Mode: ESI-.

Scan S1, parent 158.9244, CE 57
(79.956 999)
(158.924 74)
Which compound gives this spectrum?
Tentatively (sulfodisulfanyl)methane, CSSS(=O)(=O)O (CH4O3S3, [M-H]-). A better scan would help confirm this. Estimated probability 0.69. Elutes at 0.4 min.
Chance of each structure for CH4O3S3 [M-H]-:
  (sulfodisulfanyl)methane, CSSS(=O)(=O)O (0.69)
  not listed (0.31)

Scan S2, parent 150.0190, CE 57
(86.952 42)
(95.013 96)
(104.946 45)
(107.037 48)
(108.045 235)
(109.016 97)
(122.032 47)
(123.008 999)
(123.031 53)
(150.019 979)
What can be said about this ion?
Ion formula probably C7H4NO3-. Estimated probability 0.52. Elutes at 0.4 min.
Fragment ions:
  95.013 C5H3O2- loss of C2HNO
  150.019 C7H4NO3- (precursor)
Chance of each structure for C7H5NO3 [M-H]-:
  N-(3,6-dioxocyclohexa-1,4-dien-1-yl)formamide, O=CNC1=CC(=O)C=CC1=O (0.07)
  1,3-benzoxazole-4,7-diol, Oc1ccc(O)c2ocnc12 (0.06)
  O=CNC1=CC(=O)C(=O)C=C1 (in silico) (0.05)
  1,3-benzoxazole-6,7-diol, Oc1ccc2ncoc2c1O (0.03)
  not listed (0.79)

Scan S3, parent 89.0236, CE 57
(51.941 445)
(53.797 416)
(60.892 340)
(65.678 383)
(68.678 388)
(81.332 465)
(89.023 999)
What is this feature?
Composition C3H5O3-; not identified further. A better scan would help confirm this. Much of the strong signal is not assigned to this ion. Elutes at 0.4 min.

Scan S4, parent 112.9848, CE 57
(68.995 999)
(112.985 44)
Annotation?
Likely Trifluoroacetic acid, O=C(O)C(F)(F)F (C2HF3O2, [M-H]-). Likely class: Carboxylic acids and derivatives. A better scan would help confirm this. Estimated probability 0.78. Elutes at 0.3 min.
Fragment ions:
  68.995 CF3- loss of CO2
  112.985 C2F3O2- (precursor)
Chance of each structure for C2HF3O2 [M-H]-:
  Trifluoroacetic acid, O=C(O)C(F)(F)F (0.78)
  not listed (0.22)

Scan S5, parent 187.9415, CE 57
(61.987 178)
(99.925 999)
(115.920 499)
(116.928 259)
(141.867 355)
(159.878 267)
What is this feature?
Reads as inorganic or metal-containing ion. Estimated probability 0.80. Elutes at 0.4 min.

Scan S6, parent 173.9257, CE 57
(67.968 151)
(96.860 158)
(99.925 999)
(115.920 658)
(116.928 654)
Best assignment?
Reads as metal adduct ion. Estimated probability 0.86. Elutes at 0.4 min.

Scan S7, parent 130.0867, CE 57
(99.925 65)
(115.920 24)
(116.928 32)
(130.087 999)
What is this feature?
Ion formula probably C6H12NO2-. A better scan would help confirm this. Elutes at 0.3 min.

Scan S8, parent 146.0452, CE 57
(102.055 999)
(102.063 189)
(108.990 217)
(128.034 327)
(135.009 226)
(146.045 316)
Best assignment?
[M-H]- of C5H9NO4; a weak lead is glutamic acid, NC(CCC(=O)O)C(=O)O or something close to it. Likely class: Carboxylic acids and derivatives. Estimated probability 0.52. Elutes at 0.4 min.
Fragment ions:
  102.055 C4H8NO2- loss of CO2
  128.034 C5H6NO3- loss of H2O
  146.045 C5H8NO4- (precursor)
Chance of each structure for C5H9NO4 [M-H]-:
  glutamic acid, NC(CCC(=O)O)C(=O)O (0.48)
  3-Aminopentanedioic acid, NC(CC(=O)O)CC(=O)O (0.07)
  threo-beta-Methylaspartic acid, CC(C(=O)O)C(N)C(=O)O (0.05)
  not listed (0.40)

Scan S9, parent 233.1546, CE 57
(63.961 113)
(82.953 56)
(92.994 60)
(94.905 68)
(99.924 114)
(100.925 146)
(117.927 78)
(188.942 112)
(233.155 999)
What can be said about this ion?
Ion formula probably C15H21O2-. A better scan would help confirm this. Elutes at 0.4 min.

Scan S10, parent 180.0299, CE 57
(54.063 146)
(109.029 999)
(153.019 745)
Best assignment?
Ion formula probably C8H6NO4-. Estimated probability 0.66. Elutes at 0.4 min.
Fragment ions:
  109.029 C6H5O2- loss of C2HNO2
  153.019 C7H5O4- loss of HCN
Chance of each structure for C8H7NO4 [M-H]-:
  4,6-dihydroxy-3,4-dihydro-1,3-benzoxazin-2-one, O=C1NC(O)c2cc(O)ccc2O1 (0.12)
  not listed (0.88)

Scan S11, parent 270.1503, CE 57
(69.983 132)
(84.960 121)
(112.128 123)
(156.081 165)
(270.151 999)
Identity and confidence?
Ion formula probably C17H20NO2-. A better scan would help confirm this. Elutes at 0.4 min.

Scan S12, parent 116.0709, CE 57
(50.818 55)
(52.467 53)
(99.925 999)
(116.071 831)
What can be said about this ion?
Composition C5H10NO2-; not identified further. A better scan would help confirm this. Elutes at 0.4 min.

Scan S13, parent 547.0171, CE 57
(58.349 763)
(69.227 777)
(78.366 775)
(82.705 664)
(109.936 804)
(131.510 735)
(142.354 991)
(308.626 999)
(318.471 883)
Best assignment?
Ion formula probably C20H19O14S2-. This ion alone may not settle the call. Much of the strong signal is not assigned to this ion. Elutes at 0.4 min.

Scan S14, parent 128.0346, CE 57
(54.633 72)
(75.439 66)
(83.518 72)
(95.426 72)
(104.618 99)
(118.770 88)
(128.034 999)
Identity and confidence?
Composition C5H6NO3-; not identified further. A better scan would help confirm this. Elutes at 0.4 min.

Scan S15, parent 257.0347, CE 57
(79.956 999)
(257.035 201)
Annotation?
Ion formula probably C11H6F3N2O2-. What was isolated is the M+2 isotope of that ion. Elutes at 0.4 min.

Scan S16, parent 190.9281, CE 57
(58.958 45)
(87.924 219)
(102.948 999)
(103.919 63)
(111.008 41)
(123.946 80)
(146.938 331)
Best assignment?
Reads as inorganic or metal-containing ion. Estimated probability 0.80. Elutes at 0.3 min.

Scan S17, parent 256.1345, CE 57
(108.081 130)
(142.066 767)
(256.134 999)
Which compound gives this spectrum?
Ion formula probably C16H18NO2-. Estimated probability 0.78. Elutes at 0.4 min.
Fragment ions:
  108.081 C7H10N- loss of C9H8O2
  142.066 C10H8N- loss of C6H10O2
  256.134 C16H18NO2- (precursor)

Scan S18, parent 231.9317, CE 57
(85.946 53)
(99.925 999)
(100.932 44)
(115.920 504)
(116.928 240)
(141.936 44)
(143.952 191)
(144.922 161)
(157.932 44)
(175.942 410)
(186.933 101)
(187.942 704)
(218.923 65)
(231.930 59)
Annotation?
Reads as inorganic or metal-containing ion. Estimated probability 0.80. Elutes at 0.3 min.

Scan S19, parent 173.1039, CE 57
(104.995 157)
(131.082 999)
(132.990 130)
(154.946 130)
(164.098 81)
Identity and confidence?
Tentatively Arginine, NC(N)=NCCCC(N)C(=O)O (C6H14N4O2, [M-H]-). Likely class: Carboxylic acids and derivatives. Estimated probability 0.64. Elutes at 0.4 min.
Fragment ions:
  131.082 C5H11N2O2- loss of CH2N2
Chance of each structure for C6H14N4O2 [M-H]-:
  Arginine, NC(N)=NCCCC(N)C(=O)O (0.64)
  not listed (0.36)

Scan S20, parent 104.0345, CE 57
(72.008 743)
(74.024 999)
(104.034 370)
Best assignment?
C3H6NO3-; most likely C3H7NO3 as [M-H]-. No structure assigned. A better scan would help confirm this. Estimated probability 0.77. Elutes at 0.4 min.
Fragment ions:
  72.008 C2H2NO2- loss of CH4O
  74.024 C2H4NO2- loss of CH2O
  104.034 C3H6NO3- (precursor)
Chance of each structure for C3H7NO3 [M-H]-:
  SERINE, NC(CO)C(=O)O (0.14)
  2-hydroxy-2-methoxyacetamide, COC(O)C(N)=O (0.05)
  2,3-dihydroxypropanamide, NC(=O)C(O)CO (0.03)
  N-hydroxy-2-methoxyacetamide, COCC(=O)NO (0.03)
  not listed (0.75)

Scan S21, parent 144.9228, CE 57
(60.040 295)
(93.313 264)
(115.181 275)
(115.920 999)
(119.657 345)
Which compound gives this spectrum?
Reads as inorganic or metal-containing ion. A better scan would help confirm this. Estimated probability 0.78. The spectrum may be mixed. Elutes at 0.4 min.

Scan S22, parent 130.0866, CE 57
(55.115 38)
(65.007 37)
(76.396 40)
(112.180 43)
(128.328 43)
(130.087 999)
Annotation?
Ion formula probably C6H12NO2-. A better scan would help confirm this. Elutes at 0.4 min.

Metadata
Instrument: Thermo Q Exactive HF hybrid Orbitrap
Study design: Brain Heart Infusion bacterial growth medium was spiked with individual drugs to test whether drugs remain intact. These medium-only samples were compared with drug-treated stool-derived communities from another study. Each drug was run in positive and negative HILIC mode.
Run details: material: bacterial growth medium; run type: medium control; medium: Brain Heart Infusion; treatment: CGS12066Bdimaleate; dose: 20 µM
Title: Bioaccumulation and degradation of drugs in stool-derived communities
